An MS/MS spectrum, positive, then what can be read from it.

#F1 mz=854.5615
87.0453:11[C4H7O2+] 89.0614:10 133.0858:9 177.1132:6 184.0743:100 185.0823:11[C9H13O4+] 238.1451:9 540.4817:6 664.4559:6[C39H64NNaO4P+] 671.4944:15 672.5099:9 723.5349:16 724.5402:15 795.4915:27 796.4974:15[C44H72NNaO8P+] 852.5440:8 852.6868:10 854.5601:47
What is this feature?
Ion formula probably C48H82NNaO8P+. A better scan would help confirm this. It comes off at 9.4 min.

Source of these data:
Organism or sample type: Homo sapiens
MS platform: maXis
Study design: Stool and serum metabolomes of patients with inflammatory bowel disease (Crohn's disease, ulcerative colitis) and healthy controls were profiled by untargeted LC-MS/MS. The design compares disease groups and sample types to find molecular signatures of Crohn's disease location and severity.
Run details: material: blood serum; clinical group: inflammatory bowel disease
Project: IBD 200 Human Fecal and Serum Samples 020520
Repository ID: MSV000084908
